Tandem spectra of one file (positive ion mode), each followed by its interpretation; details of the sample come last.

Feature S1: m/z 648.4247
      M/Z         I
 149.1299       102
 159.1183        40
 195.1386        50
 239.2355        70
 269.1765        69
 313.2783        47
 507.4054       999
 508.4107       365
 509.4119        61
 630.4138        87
Tentatively the lipid PE 28:2;O (C33H62NO9P, [M+H]+). (p = 0.77). It comes off at 8.4 min.
Peak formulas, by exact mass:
m/z 195.1386 C12H19O2+
m/z 507.4054 C31H55O5+
m/z 630.4138 C33H61NO8P+ (H2O lost)

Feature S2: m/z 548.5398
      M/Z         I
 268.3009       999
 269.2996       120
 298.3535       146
Tentative composition C36H70NO2+. (p = 0.89). It comes off at 13.0 min.
Peak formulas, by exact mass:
m/z 268.3009 C18H38N+

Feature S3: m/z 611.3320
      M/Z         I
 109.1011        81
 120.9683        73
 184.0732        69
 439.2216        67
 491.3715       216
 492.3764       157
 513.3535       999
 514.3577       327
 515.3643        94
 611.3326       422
Tentatively the lipid PA 27:3;O (C30H53O9P, [M+Na]+). (p = 0.85). It comes off at 8.3 min.
Peak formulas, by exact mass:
m/z 109.1011 C8H13+
m/z 120.9683 C2H2O4P+
m/z 439.2216 C21H37NaO6P+
m/z 491.3715 C28H52NaO5+
m/z 513.3535 C30H50NaO5+ (H3PO4 lost)
m/z 611.3326 precursor

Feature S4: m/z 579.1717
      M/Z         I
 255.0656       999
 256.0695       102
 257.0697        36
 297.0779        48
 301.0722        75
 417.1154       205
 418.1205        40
Likely formula C27H30O14 ([M+H]+, ion C27H31O14+). A better scan would help confirm this. (p = 0.88). It comes off at 2.9 min.
Peak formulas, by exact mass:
m/z 255.0656 C15H11O4+

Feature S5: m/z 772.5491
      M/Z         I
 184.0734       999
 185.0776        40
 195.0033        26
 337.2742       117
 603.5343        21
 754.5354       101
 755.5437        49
Tentatively the lipid PC 34:3;O (C42H78NO9P, [M+H]+). This spectrum alone may not be enough to confirm it. (p = 0.50). It comes off at 9.3 min.
Peak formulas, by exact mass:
m/z 184.0734 C5H15NO4P+
m/z 337.2742 C21H37O3+
m/z 754.5354 C42H77NO8P+ (H2O lost)

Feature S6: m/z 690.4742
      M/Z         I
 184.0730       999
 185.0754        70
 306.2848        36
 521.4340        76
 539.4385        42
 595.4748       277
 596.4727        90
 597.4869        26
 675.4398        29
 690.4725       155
Tentatively the lipid PC 28:2;O (C36H68NO9P, [M+H]+). A better scan would help confirm this. (p = 0.67). It comes off at 8.5 min.
Peak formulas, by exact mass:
m/z 184.0730 C5H15NO4P+
m/z 521.4340 C29H62O5P+
m/z 690.4725 precursor

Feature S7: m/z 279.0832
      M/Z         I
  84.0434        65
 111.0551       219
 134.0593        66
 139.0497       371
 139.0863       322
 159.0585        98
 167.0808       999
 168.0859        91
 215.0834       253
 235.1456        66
By mass alone: 139.0863 C7H11N2O+, 139.0497 C6H7N2O2+, 111.0551 C5H7N2O+. No confident formula. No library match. It comes off at 0.7 min.

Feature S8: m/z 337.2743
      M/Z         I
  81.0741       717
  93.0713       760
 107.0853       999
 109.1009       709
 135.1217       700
Tentatively Pregnanetriol, CC(O)C1(O)CCC2C3CCC4CC(O)CCC4(C)C3CCC21C (C21H36O3, [M+H]+). It comes off at 10.3 min.

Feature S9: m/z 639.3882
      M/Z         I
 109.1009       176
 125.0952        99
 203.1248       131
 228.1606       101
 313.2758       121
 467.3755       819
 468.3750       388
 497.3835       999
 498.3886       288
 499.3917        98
Tentative composition C33H60KO9+. Another ion of the same compound would help confirm this. It comes off at 8.2 min.

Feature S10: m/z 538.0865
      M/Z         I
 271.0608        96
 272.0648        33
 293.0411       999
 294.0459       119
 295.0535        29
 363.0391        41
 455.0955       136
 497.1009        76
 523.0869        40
Formula candidates: C26H17N3NaO9+, score 0.34. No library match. It comes off at 4.2 min.

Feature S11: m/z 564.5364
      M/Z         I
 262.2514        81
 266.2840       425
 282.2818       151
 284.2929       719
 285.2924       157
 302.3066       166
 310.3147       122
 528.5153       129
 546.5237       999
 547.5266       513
Tentative composition C36H70NO3+. A better scan would help confirm this. It comes off at 11.2 min.

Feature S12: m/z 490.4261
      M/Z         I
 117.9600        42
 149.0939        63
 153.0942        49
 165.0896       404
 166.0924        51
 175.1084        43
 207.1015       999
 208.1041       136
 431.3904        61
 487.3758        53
[M+NH4]+ of C31H52O3; probably alpha-TOCHOPHERYL ACETATE, CC(=O)Oc1c(C)c(C)c2c(c1C)CCC(C)(CCCC(C)CCCC(C)CCCC(C)C)O2 or a near isomer. A better scan would help confirm this. (p = 0.84). It comes off at 11.5 min.
Ranked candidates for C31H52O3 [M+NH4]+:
alpha-TOCHOPHERYL ACETATE, CC(=O)Oc1c(C)c(C)c2c(c1C)CCC(C)(CCCC(C)CCCC(C)CCCC(C)C)O2 34%
C=C(CCCC(C)CCCC(C)CCCC(C)C)CCc1c(C)c(OC(C)=O)c(C)c(C)c1O 16%
CCCCCCCCCCCCCCCCC1(C)CCc2c(C)c(OC(C)=O)c(C)c(C)c2O1 11%
CC(=O)Oc1c(C)c(C)c2c(c1C)CCC(C)(CCCCC(C)CCCC(C)CCC(C)C)O2 10%
CCC(C)CCCC(C)CCCC(C)CCC1(C)CCc2c(C)c(OC(C)=O)c(C)c(C)c2O1 4%
not listed 25%
Peak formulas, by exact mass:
m/z 207.1015 C12H15O3+

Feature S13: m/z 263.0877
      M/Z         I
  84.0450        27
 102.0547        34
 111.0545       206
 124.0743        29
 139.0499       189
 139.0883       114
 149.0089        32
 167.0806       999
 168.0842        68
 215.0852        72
Tentatively 3,6-bis(2-methylsulfanylethyl)piperazine-2,5-dione, CSCCC1NC(=O)C(CCSC)NC1=O or a related isomer (C10H18N2O2S2, [M+H]+). (p = 0.67). It comes off at 3.4 min.
Ranked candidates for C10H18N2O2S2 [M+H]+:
3,6-bis(2-methylsulfanylethyl)piperazine-2,5-dione, CSCCC1NC(=O)C(CCSC)NC1=O 67%
not listed 33%
Peak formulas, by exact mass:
m/z 111.0545 C5H7N2O+
m/z 139.0499 C6H7N2O2+
m/z 167.0806 C8H11N2O2+ (C2H8S2 lost)
m/z 215.0852 C9H15N2O2S+ (CH4S lost)

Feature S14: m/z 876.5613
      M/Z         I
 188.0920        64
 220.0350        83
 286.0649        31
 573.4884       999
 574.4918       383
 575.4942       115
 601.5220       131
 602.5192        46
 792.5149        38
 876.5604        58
Tentatively the lipid PI 36:4 (C45H79O13P, [M+NH4]+). Another ion of the same compound would help confirm this. (p = 0.53). It comes off at 10.2 min.
Peak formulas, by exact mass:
m/z 188.0920 C8H14NO4+
m/z 573.4884 C37H65O4+
m/z 601.5220 C42H67NO+•
m/z 876.5604 precursor

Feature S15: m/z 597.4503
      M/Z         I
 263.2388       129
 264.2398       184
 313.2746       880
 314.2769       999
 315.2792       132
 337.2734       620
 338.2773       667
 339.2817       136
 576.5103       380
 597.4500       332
No confident formula. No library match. It comes off at 10.6 min.

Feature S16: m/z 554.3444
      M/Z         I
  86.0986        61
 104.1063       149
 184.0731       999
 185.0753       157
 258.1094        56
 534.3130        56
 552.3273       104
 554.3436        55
Likely formula C26H52NO9P ([M+H]+, ion C26H53NO9P+). Likely class: Glycerophospholipids. (p = 0.95). It comes off at 5.3 min.
Ranked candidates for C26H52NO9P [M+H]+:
CC(=O)OC(COCCCCCCCCCCCCCCCC(=O)O)COP(=O)([O-])OCC[N+](C)(C)C 9%
not listed 91%
Peak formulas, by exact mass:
m/z 104.1063 C5H14NO+
m/z 184.0731 C5H15NO4P+
m/z 258.1094 C8H21NO6P+
m/z 554.3436 precursor

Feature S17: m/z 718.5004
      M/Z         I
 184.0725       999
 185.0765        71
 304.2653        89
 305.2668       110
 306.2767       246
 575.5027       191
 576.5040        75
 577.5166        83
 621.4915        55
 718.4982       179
Tentative composition C38H73NO9P+. (p = 0.79). It comes off at 9.1 min.
Peak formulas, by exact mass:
m/z 184.0725 C5H15NO4P+
m/z 575.5027 C37H67O4+
m/z 718.4982 precursor

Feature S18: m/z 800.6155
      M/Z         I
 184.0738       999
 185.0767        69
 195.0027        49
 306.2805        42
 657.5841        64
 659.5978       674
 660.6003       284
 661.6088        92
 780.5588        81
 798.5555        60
Composition C45H87NO8P+; not identified further. Likely class: Glycerophospholipids. A better scan would help confirm this. (p = 0.94). It comes off at 9.1 min.
Peak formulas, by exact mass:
m/z 184.0738 C5H15NO4P+
m/z 657.5841 C43H77O4+
m/z 659.5978 C43H79O4+

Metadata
Source given for the study: food metagenome
Mass spectrometer: maXis
Setting: solid material, frozen
Extract: ethanol-water (19:1)
Material: Grain_mixtures_zoo_foods_other_plant
Method: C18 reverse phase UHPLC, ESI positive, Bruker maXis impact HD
Food category: food_source_complex
Data set: GFOP - Food - Beverage - Data set 1
Tags: GFOP, Food, Beverage, FoodOmics, untargeted metabolomics
